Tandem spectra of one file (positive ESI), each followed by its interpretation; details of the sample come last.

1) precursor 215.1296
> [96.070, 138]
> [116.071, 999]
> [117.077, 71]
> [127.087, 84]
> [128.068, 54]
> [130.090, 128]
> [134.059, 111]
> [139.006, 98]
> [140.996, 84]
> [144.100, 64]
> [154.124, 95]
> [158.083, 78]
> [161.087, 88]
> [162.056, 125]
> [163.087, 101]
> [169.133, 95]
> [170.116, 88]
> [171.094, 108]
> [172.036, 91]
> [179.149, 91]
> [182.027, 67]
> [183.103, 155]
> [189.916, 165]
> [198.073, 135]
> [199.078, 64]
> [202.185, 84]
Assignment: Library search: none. No confident formula. Losses from the precursor: CH4O to 183.103. Eluted at 33 s.

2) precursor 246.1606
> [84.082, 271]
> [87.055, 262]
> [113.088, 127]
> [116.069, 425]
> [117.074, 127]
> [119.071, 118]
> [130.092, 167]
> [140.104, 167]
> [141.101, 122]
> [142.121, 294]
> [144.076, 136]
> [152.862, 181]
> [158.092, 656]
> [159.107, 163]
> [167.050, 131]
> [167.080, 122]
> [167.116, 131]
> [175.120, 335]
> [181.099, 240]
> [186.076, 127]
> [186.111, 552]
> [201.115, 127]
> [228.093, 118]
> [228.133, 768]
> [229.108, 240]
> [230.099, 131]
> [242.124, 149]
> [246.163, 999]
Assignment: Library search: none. No confident formula. Fragments with one fitting formula: 87.055 C3H7N2O+. Eluted at 43 s.

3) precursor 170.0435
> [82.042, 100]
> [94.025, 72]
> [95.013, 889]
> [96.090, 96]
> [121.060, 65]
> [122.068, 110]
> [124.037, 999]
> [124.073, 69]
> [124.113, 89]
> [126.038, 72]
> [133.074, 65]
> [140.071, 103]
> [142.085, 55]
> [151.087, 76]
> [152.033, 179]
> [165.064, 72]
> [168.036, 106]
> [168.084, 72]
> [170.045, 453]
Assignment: Ion formula C7H8NO4+; adduct and structure open. Eluted at 46 s.

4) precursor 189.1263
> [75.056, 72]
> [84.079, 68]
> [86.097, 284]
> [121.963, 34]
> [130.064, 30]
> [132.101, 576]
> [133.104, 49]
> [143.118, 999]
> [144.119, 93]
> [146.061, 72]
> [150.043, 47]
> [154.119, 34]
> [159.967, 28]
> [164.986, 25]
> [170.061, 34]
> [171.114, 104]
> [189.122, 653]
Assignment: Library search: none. No confident formula. Eluted at 59 s.

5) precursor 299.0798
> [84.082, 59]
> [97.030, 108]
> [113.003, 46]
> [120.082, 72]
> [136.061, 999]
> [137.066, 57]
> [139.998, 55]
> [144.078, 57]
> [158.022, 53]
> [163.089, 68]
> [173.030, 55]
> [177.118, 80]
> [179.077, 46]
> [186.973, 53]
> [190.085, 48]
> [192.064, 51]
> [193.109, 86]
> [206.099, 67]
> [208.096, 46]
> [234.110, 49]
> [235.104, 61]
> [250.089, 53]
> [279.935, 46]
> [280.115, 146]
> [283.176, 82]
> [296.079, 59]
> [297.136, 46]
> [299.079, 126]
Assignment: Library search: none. Formula candidates: C11H15N4O4S+ 0.11. Eluted at 61 s.

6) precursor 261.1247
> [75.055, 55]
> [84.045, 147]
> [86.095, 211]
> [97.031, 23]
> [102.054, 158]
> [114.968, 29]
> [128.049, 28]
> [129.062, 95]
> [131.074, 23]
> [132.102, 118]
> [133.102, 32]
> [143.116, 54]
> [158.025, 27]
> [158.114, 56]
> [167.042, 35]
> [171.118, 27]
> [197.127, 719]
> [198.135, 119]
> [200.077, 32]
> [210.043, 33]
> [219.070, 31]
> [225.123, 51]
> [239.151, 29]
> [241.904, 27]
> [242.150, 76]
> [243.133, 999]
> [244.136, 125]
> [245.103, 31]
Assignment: Tentative composition C14H17N2O3+. A better scan would help confirm this. Eluted at 61 s.

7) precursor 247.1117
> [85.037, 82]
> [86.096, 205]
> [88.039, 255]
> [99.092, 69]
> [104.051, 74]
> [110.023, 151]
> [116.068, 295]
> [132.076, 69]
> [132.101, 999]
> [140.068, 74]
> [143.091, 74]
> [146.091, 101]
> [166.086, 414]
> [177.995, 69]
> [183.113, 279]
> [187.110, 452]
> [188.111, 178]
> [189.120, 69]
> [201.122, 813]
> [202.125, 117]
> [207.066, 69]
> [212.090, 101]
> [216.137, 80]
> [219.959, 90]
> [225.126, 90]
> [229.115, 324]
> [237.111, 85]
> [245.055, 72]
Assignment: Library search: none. No confident formula. Fragments with one fitting formula: 146.091 C5H12N3O2+, 143.091 C5H11N4O+, 99.092 C5H11N2+, 88.039 C3H6NO2+, 86.096 C5H12N+. Commonly read as 86.096 (leucine or isoleucine immonium), though other structures fit. Eluted at 62 s.

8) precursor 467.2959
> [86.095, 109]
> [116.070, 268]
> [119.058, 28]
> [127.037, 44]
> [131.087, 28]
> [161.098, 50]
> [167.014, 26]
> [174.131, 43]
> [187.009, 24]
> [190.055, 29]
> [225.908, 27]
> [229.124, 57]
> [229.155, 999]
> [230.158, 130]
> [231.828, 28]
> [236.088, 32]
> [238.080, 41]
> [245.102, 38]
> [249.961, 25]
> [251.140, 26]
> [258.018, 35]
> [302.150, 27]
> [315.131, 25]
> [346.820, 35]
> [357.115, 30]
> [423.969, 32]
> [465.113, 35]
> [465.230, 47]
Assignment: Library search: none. No confident formula. Fragments with one fitting formula: 116.070 C5H10NO2+, 86.095 C5H12N+. Eluted at 115 s.

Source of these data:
Organism or sample type: Homo sapiens
Mass spectrometer: maXis
Study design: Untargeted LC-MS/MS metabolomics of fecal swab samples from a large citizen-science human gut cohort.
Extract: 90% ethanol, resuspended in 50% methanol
Material: feces
Clinical group: unhealthy (not otherwise specified)
Study: AmericanGut3K dataset
